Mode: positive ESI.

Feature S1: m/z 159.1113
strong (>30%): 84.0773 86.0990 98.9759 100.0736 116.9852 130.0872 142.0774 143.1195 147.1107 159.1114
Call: Tentative composition C7H15N2O2+. A better scan would help confirm this. Much of the strong signal is not assigned to this ion. RT 0.6 min.

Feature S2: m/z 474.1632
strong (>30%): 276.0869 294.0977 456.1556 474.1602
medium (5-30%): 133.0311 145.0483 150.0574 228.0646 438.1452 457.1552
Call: Precursor loses C6H12O6 to 294.0977, C12H20O10 to 150.0574. Formula candidates: C21H29N3NaO6S+ 0.08. RT 0.7 min.

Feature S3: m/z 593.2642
strong (>30%): 201.0853 [C8H13N2O4+] 231.1322 [C10H19N2O4+] 431.2103 [C18H31N4O8+] 593.2638 [C24H41N4O13+ (precursor)]
medium (5-30%): 173.0877 174.0941 215.0990 [C9H15N2O4+] 232.1351 344.1817 432.2116
Call: C24H41N4O13+; most likely C24H40N4O13 as [M+H]+. No structure assigned. Class: Carboxylic acids and derivatives. (p = 0.89). RT 1.2 min.
Structure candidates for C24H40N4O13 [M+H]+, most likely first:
  CC(C)C(NC(=O)C1CC(O)CN1C(=O)C1CC(O)CN1C(=O)C(N)COC1OC(CO)C(O)C(O)C1O)C(=O)O (in silico) (0.14)
  none of these (0.86)

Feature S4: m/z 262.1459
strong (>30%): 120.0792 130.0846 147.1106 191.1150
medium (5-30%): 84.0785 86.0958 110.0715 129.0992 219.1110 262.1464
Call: By mass alone: 86.0958 C5H12N+. RT 1.7 min.

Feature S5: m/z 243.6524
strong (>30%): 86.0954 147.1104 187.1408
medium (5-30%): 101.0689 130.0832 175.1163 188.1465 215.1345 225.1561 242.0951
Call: No annotation. RT 1.8 min.

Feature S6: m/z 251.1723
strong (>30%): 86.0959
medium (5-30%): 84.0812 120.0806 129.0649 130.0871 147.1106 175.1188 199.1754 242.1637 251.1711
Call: By mass alone: 147.1106 C6H15N2O2+, 86.0959 C5H12N+, 84.0812 C5H10N+. Possible markers: 86.0959 (leucine or isoleucine immonium), 84.0812 (lysine or pipecolate immonium). Formula candidates: C14H23N2O2+ 0.11. RT 2.0 min.

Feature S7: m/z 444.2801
strong (>30%): 171.1472 [C9H19N2O+] 199.1415 [C10H19N2O2+] 215.1357 246.1424 [C10H20N3O4+] 444.2769 [C20H38N5O6+ (precursor)]
medium (5-30%): 129.0638 [C5H9N2O2+] 175.1053 [C7H15N2O3+] 187.1070 [C8H15N2O3+] 270.1795 [C13H24N3O3+] 327.1978 [C15H27N4O4+]
Call: C20H38N5O6+; most likely C20H37N5O6 as [M+H]+. No structure assigned. (p = 0.84). RT 2.2 min.
Structure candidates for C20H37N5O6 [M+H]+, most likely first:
  CC(NC(=O)C(NC(=O)C(N)C(C)C)C(C)C)C(=O)NCC(=O)NC(C(=O)O)C(C)C (in silico) (0.19)
  none of these (0.81)

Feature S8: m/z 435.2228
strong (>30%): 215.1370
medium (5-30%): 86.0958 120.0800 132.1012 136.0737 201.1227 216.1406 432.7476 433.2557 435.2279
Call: By mass alone: 120.0800 C8H10N+, 86.0958 C5H12N+. Possible markers: 120.0800 (phenylalanine immonium), 86.0958 (leucine or isoleucine immonium). RT 2.3 min.

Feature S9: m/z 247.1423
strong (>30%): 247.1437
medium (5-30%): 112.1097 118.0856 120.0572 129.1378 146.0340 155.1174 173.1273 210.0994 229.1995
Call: By mass alone: 155.1174 C8H15N2O+, 129.1378 C7H17N2+, 118.0856 C5H12NO2+, 112.1097 C7H14N+. RT 2.6 min.

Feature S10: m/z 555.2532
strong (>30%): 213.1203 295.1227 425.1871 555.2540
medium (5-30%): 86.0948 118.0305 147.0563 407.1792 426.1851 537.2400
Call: Precursor loses H2O to 537.2400. By mass alone: 86.0948 C5H12N+. Formula candidates: C27H43N2O6S2+ 0.10. RT 2.7 min.

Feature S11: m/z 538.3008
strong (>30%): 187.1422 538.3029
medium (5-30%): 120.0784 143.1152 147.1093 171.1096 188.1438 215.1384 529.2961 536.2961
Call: No annotation. RT 2.9 min.

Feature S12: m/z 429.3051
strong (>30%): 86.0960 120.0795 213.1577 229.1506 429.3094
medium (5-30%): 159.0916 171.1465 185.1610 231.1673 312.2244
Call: By mass alone: 120.0795 C8H10N+, 86.0960 C5H12N+. Possible markers: 120.0795 (phenylalanine immonium), 86.0960 (leucine or isoleucine immonium). RT 2.9 min.

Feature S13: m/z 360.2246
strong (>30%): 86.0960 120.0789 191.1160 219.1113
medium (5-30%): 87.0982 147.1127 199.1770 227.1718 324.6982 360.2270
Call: By mass alone: 86.0960 C5H12N+. Possible markers: 86.0960 (leucine or isoleucine immonium). RT 3.0 min.

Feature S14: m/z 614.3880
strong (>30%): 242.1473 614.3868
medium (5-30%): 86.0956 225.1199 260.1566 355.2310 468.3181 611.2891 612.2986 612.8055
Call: By mass alone: 86.0956 C5H12N+. Possible markers: 86.0956 (leucine or isoleucine immonium). RT 3.0 min.

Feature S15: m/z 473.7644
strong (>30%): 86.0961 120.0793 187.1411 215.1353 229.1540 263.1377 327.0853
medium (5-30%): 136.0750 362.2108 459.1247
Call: By mass alone: 120.0793 C8H10N+, 86.0961 C5H12N+. Possible markers: 120.0793 (phenylalanine immonium), 86.0961 (leucine or isoleucine immonium). RT 3.1 min.

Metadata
Source: Mus musculus
MS platform: maXis
Preparation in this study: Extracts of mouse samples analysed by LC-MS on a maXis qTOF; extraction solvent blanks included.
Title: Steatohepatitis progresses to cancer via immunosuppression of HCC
